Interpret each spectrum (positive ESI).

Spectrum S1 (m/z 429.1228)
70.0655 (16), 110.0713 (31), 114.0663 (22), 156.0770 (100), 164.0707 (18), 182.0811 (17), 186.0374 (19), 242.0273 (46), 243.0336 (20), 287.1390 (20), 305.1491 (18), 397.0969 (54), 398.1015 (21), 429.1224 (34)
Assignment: Candidate ion formulas, none certain: C20H21N4O5S+ (score 0.48, explains 95%). Precursor loses CH4O to 397.0969. By mass alone: 70.0655 C4H8N+. Eluted at 1.6 min.

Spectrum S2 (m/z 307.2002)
70.0655 (21, C4H8N+), 72.0811 (8, C4H10N+), 84.0810 (50, C5H10N+), 85.0650 (5, C5H9O+), 86.0966 (22, C5H12N+), 110.0714 (5), 116.0706 (14, C5H10NO2+), 126.0913 (6, C7H12NO+), 130.0863 (20, C6H12NO2+), 136.1123 (20, C9H14N+), 221.0925 (6, C11H13N2O3+ loss of C6H14), 261.1962 (6, C16H25N2O+ loss of CH2O2), 290.1033 (5), 307.2014 (100, C17H27N2O3+ precursor)
Assignment: Ion C17H27N2O3+, likely [M+H]+ of C17H26N2O3; structure open. Estimated probability 0.78. Eluted at 1.7 min.
Possible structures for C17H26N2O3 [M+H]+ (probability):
0.15 CC(=O)NC(CCCCNCCCc1ccccc1)C(=O)O (in silico)
0.85 something else

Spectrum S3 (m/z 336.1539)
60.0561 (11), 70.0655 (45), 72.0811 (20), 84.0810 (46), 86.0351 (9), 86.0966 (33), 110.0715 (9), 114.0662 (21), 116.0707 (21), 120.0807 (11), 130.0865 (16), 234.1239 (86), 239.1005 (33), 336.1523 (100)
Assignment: Candidate ion formulas, none certain: C16H22N3O5+ (score 0.16, explains 87%). By mass alone: 130.0865 C6H12NO2+, 120.0807 C8H10N+, 116.0707 C5H10NO2+, 114.0662 C4H8N3O+, 86.0966 C5H12N+, 84.0810 C5H10N+, 72.0811 C4H10N+, 70.0655 C4H8N+. Eluted at 1.6 min.

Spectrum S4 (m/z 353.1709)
70.0655 (78, C4H8N+), 72.0811 (30, C4H10N+), 84.0810 (85, C5H10N+), 86.0966 (37, C5H12N+), 110.0714 (18), 114.0663 (20), 116.0708 (38, C5H10NO2+), 120.0807 (15, C8H10N+), 130.0866 (21, C6H12NO2+), 168.0423 (13, C8H8O4+•), 236.1763 (23, C15H24O2+•), 264.1707 (74, C16H24O3+•), 336.1913 (16), 353.1713 (100, C17H25N2O6+ precursor)
Assignment: Best ion formula, uncertain: C17H25N2O6+. Another ion of the same compound would help confirm this. Estimated probability 0.53. Eluted at 1.6 min.

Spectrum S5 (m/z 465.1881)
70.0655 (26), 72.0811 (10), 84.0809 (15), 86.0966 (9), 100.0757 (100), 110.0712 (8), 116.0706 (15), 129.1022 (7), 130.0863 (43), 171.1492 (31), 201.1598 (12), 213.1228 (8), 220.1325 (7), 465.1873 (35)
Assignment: Candidate ion formulas, none certain: C23H25N6O5+ (score 0.35, explains 93%); C22H29N2O9+ (score 0.14, explains 86%). By mass alone: 130.0863 C6H12NO2+, 116.0706 C5H10NO2+, 110.0712 C5H8N3+, 100.0757 C5H10NO+, 86.0966 C5H12N+, 84.0809 C5H10N+, 72.0811 C4H10N+, 70.0655 C4H8N+. Eluted at 1.6 min.

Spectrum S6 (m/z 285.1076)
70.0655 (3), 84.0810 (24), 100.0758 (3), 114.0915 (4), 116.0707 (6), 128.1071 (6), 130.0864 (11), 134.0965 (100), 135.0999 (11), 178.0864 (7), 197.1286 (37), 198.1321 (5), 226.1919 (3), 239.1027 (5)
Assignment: Candidate ion formulas, none certain: C12H17N2O6+ (score 0.90, explains 84%). If right, neutral C12H16N2O6, [M+H]+. Assuming C12H17N2O6+: fragment formulas: 239.1027 C11H15N2O4+, 197.1286 C10H17N2O2+, 178.0864 C10H12NO2+, 134.0965 C9H12N+, 130.0864 C6H12NO2+, 128.1071 C7H14NO+, 116.0707 C5H10NO2+, 84.0810 C5H10N+. Eluted at 1.6 min.

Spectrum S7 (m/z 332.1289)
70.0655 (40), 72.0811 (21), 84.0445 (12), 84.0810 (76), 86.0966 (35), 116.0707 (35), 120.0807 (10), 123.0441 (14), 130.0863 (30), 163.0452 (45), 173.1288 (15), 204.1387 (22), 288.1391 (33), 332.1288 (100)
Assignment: Precursor loses CO2 to 288.1391. By mass alone: 130.0863 C6H12NO2+, 123.0441 C7H7O2+, 120.0807 C8H10N+, 116.0707 C5H10NO2+, 86.0966 C5H12N+, 84.0810 C5H10N+, 84.0445 C4H6NO+, 72.0811 C4H10N+, 70.0655 C4H8N+. Eluted at 1.7 min.

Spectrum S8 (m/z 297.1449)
70.0655 (54, C4H8N+), 72.0811 (26, C4H10N+), 74.0716 (21), 84.0810 (99, C5H10N+), 86.0966 (42, C5H12N+), 98.0966 (16, C6H12N+), 116.0710 (34, C5H10NO2+), 130.0860 (17, C6H12NO2+), 180.0657 (19, C9H10NO3+), 182.0120 (17), 251.0887 (66), 257.0104 (15), 279.1347 (15, C14H19N2O4+ loss of H2O), 297.1448 (100, C14H21N2O5+ precursor)
Assignment: Best ion formula, uncertain: C14H21N2O5+. Estimated probability 0.68. Eluted at 1.6 min.

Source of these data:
Organism or sample type: Mus musculus
Instrument: Q Exactive
Study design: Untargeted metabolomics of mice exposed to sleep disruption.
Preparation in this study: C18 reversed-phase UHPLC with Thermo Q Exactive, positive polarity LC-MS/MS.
Strain: C57BL/6N
Method: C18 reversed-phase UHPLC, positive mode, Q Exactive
Treatment: sleep disruption (group not specified)
Study: ONR MouseStudy
Repository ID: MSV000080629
